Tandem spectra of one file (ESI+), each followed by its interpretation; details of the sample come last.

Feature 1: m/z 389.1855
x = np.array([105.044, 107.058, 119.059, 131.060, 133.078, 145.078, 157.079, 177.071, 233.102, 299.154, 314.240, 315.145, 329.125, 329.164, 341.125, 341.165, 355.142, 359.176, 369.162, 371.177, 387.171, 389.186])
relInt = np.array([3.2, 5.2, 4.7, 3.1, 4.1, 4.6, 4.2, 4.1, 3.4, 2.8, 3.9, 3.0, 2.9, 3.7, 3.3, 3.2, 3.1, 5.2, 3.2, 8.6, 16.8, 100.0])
Tentative composition C24H25N2O3+. This scan alone may not settle the call. RT = 95 s

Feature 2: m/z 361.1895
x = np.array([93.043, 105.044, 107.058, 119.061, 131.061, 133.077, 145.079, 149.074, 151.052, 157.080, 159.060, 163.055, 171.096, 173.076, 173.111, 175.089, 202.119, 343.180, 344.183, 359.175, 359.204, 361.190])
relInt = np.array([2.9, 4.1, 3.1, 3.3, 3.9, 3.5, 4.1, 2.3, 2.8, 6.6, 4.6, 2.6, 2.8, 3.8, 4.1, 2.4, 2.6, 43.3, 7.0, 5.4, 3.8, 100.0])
Tentative composition C21H26N2NaO2+. RT = 98 s

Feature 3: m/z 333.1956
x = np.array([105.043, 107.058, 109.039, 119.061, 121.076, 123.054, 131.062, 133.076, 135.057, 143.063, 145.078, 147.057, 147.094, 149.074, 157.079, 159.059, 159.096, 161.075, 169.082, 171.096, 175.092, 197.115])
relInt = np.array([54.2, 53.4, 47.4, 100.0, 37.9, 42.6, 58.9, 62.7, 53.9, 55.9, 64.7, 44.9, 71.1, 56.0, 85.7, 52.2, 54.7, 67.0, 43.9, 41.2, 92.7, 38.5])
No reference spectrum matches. Formula: undetermined. Fragments with one fitting formula: 119.061 C7H7N2+. RT = 105 s

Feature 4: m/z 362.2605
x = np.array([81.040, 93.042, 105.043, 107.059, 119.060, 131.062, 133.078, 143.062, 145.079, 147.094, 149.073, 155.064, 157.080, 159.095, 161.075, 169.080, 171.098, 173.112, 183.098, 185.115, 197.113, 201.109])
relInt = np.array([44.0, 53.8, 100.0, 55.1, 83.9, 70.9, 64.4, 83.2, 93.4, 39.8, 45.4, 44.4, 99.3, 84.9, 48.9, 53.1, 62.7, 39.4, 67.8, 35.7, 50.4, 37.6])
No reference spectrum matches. Formula: undetermined. Fragments with one fitting formula: 119.060 C7H7N2+. RT = 108 s

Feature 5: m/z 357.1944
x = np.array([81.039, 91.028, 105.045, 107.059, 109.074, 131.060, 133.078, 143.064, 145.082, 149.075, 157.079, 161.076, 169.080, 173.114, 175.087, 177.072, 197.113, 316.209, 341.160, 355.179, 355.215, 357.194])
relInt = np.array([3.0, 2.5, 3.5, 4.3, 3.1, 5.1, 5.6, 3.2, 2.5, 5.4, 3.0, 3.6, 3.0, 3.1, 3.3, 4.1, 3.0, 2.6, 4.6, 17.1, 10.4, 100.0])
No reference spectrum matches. Formula: undetermined. Fragments with one fitting formula: 105.045 C6H5N2+. RT = 110 s

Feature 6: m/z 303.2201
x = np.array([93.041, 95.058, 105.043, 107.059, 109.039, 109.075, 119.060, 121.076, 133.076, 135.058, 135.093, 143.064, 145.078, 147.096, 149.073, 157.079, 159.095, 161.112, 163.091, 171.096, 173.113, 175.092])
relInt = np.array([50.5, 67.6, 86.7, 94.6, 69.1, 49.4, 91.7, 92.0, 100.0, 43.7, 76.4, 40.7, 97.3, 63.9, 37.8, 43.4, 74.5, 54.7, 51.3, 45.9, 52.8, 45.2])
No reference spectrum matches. Formula: undetermined. RT = 115 s

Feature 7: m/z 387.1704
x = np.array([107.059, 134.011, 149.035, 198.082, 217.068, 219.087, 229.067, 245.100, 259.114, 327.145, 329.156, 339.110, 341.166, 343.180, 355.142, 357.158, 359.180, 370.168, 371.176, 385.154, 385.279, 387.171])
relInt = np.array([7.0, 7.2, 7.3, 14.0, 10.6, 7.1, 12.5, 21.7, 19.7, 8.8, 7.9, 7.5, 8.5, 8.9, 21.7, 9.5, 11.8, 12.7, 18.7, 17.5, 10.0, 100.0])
Tentative composition C24H23N2O3+. This scan alone may not settle the call. RT = 118 s

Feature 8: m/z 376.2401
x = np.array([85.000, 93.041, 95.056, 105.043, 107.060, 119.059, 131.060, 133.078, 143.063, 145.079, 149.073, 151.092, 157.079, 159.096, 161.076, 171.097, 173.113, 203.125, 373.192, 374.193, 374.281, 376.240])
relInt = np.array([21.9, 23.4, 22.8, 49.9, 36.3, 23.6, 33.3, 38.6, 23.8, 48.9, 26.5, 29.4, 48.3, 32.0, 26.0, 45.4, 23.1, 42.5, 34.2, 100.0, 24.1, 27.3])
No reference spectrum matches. Formula: undetermined. RT = 120 s

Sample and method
Source: Sarcophyton glaucum
Acquired on: maXis
Latitude and longitude as deposited: 7.08 N, 134.26 E
Extract: dichloromethane-methanol (1:1)
Setting: Turtle Cove
Strain: S. glaucum clade D
Material: soft coral crude extract
Method: C18 reverse phase, ESI positive, maXis
Data set: Sarcophyton coral samples from Palau
MassIVE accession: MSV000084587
